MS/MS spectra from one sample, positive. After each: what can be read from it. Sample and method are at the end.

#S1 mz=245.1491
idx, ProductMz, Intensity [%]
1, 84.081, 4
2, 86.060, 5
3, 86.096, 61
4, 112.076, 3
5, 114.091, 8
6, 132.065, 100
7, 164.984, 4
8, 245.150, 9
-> Tentatively CC(C)CC(N)C(=O)N1CC(O)CC1C(=O)O or a related isomer (C11H20N2O4, [M+H]+). Class: Carboxylic acids and derivatives. Confidence 0.69. Retention 121 s.
Possible structures for C11H20N2O4 [M+H]+ (probability): CC(C)CC(N)C(=O)N1CC(O)CC1C(=O)O: 69% | isoleucyl-hydroxyproline, CCC(C)C(N)C(=O)N1CC(O)CC1C(=O)O: 13% | not listed: 18%
Assigned peaks: m/z 86.060 C4H8NO+ loss of C7H13NO3 | m/z 86.096 C5H12N+ loss of C6H9NO4 | m/z 114.091 C6H12NO+ loss of C5H9NO3 | m/z 132.065 C5H10NO3+ loss of C6H11NO | m/z 245.150 C11H21N2O4+ (precursor)

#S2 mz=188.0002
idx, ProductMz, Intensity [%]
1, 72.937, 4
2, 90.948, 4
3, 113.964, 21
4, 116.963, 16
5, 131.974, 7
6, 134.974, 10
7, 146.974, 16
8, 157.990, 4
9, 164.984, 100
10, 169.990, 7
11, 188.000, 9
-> Likely inorganic or metal-containing ion. Confidence 0.80. Retention 123 s.

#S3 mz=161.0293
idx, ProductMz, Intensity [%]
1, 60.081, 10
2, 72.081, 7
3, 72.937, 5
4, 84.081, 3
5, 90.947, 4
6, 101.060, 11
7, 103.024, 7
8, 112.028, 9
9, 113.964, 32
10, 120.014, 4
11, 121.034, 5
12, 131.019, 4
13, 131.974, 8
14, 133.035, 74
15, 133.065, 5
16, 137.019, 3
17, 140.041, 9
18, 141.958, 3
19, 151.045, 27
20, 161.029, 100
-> Losses from the precursor: CO to 133.035. Formula: undetermined. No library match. Retention 124 s.

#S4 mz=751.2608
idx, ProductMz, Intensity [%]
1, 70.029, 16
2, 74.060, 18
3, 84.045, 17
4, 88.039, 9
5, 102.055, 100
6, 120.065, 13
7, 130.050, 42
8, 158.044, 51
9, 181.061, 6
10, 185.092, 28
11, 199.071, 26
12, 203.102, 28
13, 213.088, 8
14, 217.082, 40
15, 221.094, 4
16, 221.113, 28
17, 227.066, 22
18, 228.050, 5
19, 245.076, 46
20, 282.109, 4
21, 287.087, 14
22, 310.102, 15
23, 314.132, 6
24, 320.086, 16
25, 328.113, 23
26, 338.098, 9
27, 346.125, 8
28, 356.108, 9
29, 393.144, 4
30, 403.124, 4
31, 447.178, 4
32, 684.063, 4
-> Fragments with one fitting formula: 130.050 C5H8NO3+, 120.065 C4H10NO3+, 102.055 C4H8NO2+, 88.039 C3H6NO2+, 84.045 C4H6NO+, 74.060 C3H8NO+, 70.029 C3H4NO+. Commonly read as 84.045 (glutamate or glutamine fragment), though other structures fit. Formula: undetermined. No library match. Retention 124 s.

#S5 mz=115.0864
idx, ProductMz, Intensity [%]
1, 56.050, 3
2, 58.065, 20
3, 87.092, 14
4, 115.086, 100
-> Tentatively 1,3-Dimethyl-2-imidazolidinone, CN1CCN(C)C1=O (C5H10N2O, [M+H]+). Confidence 0.68. Retention 125 s.
Possible structures for C5H10N2O [M+H]+ (probability): 1,3-Dimethyl-2-imidazolidinone, CN1CCN(C)C1=O: 68% | 1-methylpiperazin-2-one, CN1CCNCC1=O: 7% | not listed: 25%
Assigned peaks: m/z 56.050 C3H6N+ loss of C2H5NO | m/z 58.065 C3H8N+ loss of C2H3NO | m/z 87.092 C4H11N2+ loss of CO | m/z 115.086 C5H11N2O+ (precursor)

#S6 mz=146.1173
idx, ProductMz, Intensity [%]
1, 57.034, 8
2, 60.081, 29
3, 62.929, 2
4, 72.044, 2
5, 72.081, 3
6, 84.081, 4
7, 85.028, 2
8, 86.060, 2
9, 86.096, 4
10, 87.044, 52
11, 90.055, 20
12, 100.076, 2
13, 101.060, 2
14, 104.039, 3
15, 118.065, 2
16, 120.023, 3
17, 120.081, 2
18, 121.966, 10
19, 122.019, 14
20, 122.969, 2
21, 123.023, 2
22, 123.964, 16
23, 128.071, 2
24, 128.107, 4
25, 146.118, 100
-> Ion formula probably C7H16NO2+. This scan alone may not settle the call. Confidence 0.75. Retention 125 s.
Assigned peaks: m/z 57.034 C3H5O+ loss of C4H11NO | m/z 60.081 C3H10N+ loss of C4H6O2 | m/z 72.081 C4H10N+ loss of C3H6O2 | m/z 84.081 C5H10N+ loss of C2H6O2 | m/z 86.060 C4H8NO+ loss of C3H8O | m/z 86.096 C5H12N+ loss of C2H4O2 | m/z 87.044 C4H7O2+ loss of C3H9N | m/z 90.055 C3H8NO2+ loss of C4H8 | m/z 128.107 C7H14NO+ loss of H2O | m/z 146.118 C7H16NO2+ (precursor)

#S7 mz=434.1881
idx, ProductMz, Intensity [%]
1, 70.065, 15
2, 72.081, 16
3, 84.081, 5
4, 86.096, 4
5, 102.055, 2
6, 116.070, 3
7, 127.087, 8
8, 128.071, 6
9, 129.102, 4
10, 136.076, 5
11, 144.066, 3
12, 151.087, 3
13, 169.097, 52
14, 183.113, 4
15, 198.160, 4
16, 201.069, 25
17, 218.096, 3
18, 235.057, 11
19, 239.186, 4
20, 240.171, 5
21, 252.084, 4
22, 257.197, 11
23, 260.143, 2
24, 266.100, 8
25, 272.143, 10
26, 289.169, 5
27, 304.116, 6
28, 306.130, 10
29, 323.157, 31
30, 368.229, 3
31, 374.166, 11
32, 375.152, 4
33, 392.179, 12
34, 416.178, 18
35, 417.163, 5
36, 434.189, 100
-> C17H32N5O4S2+; most likely C17H31N5O4S2 as [M+H]+. No structure assigned. This scan alone may not settle the call. Confidence 0.72. Retention 127 s.
Assigned peaks: m/z 70.065 C4H8N+ | m/z 72.081 C4H10N+ | m/z 84.081 C5H10N+ | m/z 86.096 C5H12N+ | m/z 116.070 C5H10NO2+ | m/z 127.087 C6H11N2O+ | m/z 128.071 C6H10NO2+ | m/z 129.102 C6H13N2O+ | m/z 136.076 C8H10NO+ | m/z 144.066 C6H10NO3+ | m/z 151.087 C8H11N2O+ | m/z 169.097 C8H13N2O2+ | m/z 183.113 C9H15N2O2+ | m/z 198.160 C10H20N3O+ | m/z 239.186 C12H23N4O+ loss of C5H9NO3S2 | m/z 240.171 C12H22N3O2+ loss of C5H10N2O2S2 | m/z 257.197 C12H25N4O2+ loss of C5H7NO2S2 | m/z 266.100 C9H20N3O2S2+ loss of C8H12N2O2 | m/z 272.143 C12H22N3O2S+ loss of C5H10N2O2S | m/z 289.169 C12H25N4O2S+ loss of C5H7NO2S | m/z 304.116 C12H22N3O2S2+ loss of C5H10N2O2 | m/z 306.130 C12H24N3O2S2+ loss of C5H8N2O2 | m/z 323.157 C12H27N4O2S2+ loss of C5H5NO2 | m/z 368.229 C17H30N5O4+ loss of H2S2 | m/z 374.166 C15H28N5O2S2+ loss of C2H4O2 | m/z 375.152 C15H27N4O3S2+ loss of C2H5NO | m/z 392.179 C15H30N5O3S2+ loss of C2H2O | m/z 416.178 C17H30N5O3S2+ loss of H2O | m/z 417.163 C17H29N4O4S2+ loss of NH3 | m/z 434.189 C17H32N5O4S2+ (precursor)

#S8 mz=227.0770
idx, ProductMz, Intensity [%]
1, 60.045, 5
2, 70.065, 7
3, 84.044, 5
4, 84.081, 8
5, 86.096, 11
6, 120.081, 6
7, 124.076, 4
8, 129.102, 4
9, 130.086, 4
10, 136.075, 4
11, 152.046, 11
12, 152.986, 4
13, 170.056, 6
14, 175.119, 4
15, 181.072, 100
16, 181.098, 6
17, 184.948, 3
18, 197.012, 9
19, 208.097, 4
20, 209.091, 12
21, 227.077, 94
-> Losses from the precursor: CH2O2 to 181.072, C2H5NO2 to 152.046. Fragments with one fitting formula: 170.056 C6H8N3O3+, 152.046 C6H6N3O2+, 120.081 C8H10N+, 84.044 C4H6NO+, 70.065 C4H8N+. Formula candidates: C8H11N4O4+ (54% of fragment height). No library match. Retention 127 s.

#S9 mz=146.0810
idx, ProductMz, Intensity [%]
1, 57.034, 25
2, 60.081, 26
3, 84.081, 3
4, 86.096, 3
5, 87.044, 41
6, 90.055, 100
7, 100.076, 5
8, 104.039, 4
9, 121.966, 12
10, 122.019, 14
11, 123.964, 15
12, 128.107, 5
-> Tentatively N-Propionylalanine, CCC(=O)NC(C)C(=O)O (C6H11NO3, [M+H]+). Class: Carboxylic acids and derivatives. Confidence 0.64. Retention 128 s.
Possible structures for C6H11NO3 [M+H]+ (probability): N-Propionylalanine, CCC(=O)NC(C)C(=O)O: 64% | not listed: 36%
Assigned peaks: m/z 57.034 C3H5O+ loss of C3H7NO2 | m/z 60.081 C3H10N+ loss of C3H2O3 | m/z 87.044 C4H7O2+ loss of C2H5NO | m/z 90.055 C3H8NO2+ loss of C3H4O | m/z 100.076 C5H10NO+ loss of CH2O2

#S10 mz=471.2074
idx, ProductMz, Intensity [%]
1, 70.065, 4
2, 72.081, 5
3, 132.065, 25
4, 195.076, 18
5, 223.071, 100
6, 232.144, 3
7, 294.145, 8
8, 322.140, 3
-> Fragments with one fitting formula: 132.065 C5H10NO3+. Formula candidates: C20H31N4O9+ (100% of fragment height). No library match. Retention 130 s.

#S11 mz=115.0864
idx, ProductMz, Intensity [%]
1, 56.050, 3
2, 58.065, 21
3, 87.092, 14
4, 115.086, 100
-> Tentatively 1,3-Dimethyl-2-imidazolidinone, CN1CCN(C)C1=O (C5H10N2O, [M+H]+). Confidence 0.68. Retention 130 s.
Possible structures for C5H10N2O [M+H]+ (probability): 1,3-Dimethyl-2-imidazolidinone, CN1CCN(C)C1=O: 68% | 1-methylpiperazin-2-one, CN1CCNCC1=O: 7% | not listed: 25%
Assigned peaks: m/z 56.050 C3H6N+ loss of C2H5NO | m/z 58.065 C3H8N+ loss of C2H3NO | m/z 87.092 C4H11N2+ loss of CO | m/z 115.086 C5H11N2O+ (precursor)

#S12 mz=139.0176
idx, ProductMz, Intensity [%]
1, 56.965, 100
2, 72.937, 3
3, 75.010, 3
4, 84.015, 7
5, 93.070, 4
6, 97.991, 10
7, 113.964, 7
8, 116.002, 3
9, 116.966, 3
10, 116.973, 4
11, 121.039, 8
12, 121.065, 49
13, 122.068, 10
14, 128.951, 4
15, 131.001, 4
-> Probably not a sample metabolite as such: calcium adduct ion, CaC4H7N2O+. Confidence 0.92. Retention 132 s.

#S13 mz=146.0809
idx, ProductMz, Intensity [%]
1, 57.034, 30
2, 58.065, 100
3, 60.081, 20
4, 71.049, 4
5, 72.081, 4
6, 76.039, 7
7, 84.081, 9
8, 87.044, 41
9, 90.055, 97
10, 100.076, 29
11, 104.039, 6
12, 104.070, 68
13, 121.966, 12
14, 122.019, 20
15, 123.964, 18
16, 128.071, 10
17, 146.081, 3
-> Tentatively N-Propionylalanine, CCC(=O)NC(C)C(=O)O (C6H11NO3, [M+H]+). Confidence 0.59. Retention 134 s.
Possible structures for C6H11NO3 [M+H]+ (probability): N-Propionylalanine, CCC(=O)NC(C)C(=O)O: 59% | not listed: 41%
Assigned peaks: m/z 57.034 C3H5O+ loss of C3H7NO2 | m/z 58.065 C3H8N+ loss of C3H4O3 | m/z 60.081 C3H10N+ loss of C3H2O3 | m/z 71.049 C4H7O+ loss of C2H5NO2 | m/z 72.081 C4H10N+ loss of C2H2O3 | m/z 76.039 C2H6NO2+ loss of C4H6O | m/z 84.081 C5H10N+ loss of CH2O3 | m/z 87.044 C4H7O2+ loss of C2H5NO | m/z 90.055 C3H8NO2+ loss of C3H4O | m/z 100.076 C5H10NO+ loss of CH2O2 | m/z 104.070 C4H10NO2+ loss of C2H2O | m/z 128.071 C6H10NO2+ loss of H2O | m/z 146.081 C6H12NO3+ (precursor)

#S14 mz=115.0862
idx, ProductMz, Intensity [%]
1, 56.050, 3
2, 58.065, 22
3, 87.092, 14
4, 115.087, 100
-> Tentatively 1,3-Dimethyl-2-imidazolidinone, CN1CCN(C)C1=O (C5H10N2O, [M+H]+). Confidence 0.68. Retention 136 s.
Possible structures for C5H10N2O [M+H]+ (probability): 1,3-Dimethyl-2-imidazolidinone, CN1CCN(C)C1=O: 68% | 1-methylpiperazin-2-one, CN1CCNCC1=O: 7% | not listed: 25%
Assigned peaks: m/z 56.050 C3H6N+ loss of C2H5NO | m/z 58.065 C3H8N+ loss of C2H3NO | m/z 87.092 C4H11N2+ loss of CO | m/z 115.087 C5H11N2O+ (precursor)

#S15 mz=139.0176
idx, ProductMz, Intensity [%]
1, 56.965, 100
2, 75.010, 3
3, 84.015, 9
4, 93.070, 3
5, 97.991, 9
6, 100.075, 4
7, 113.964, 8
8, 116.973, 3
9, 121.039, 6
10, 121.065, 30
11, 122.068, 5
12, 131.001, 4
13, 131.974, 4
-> Probably not a sample metabolite as such: calcium adduct ion, CaC4H7N2O+. Confidence 0.92. Retention 141 s.

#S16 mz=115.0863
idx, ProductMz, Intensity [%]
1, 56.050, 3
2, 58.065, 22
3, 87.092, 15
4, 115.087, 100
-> Tentatively 1,3-Dimethyl-2-imidazolidinone, CN1CCN(C)C1=O (C5H10N2O, [M+H]+). Confidence 0.68. Retention 142 s.
Possible structures for C5H10N2O [M+H]+ (probability): 1,3-Dimethyl-2-imidazolidinone, CN1CCN(C)C1=O: 68% | 1-methylpiperazin-2-one, CN1CCNCC1=O: 7% | not listed: 25%
Assigned peaks: m/z 56.050 C3H6N+ loss of C2H5NO | m/z 58.065 C3H8N+ loss of C2H3NO | m/z 87.092 C4H11N2+ loss of CO | m/z 115.087 C5H11N2O+ (precursor)

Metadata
Organism or sample type: Panthera tigris
MS platform: Q Exactive
This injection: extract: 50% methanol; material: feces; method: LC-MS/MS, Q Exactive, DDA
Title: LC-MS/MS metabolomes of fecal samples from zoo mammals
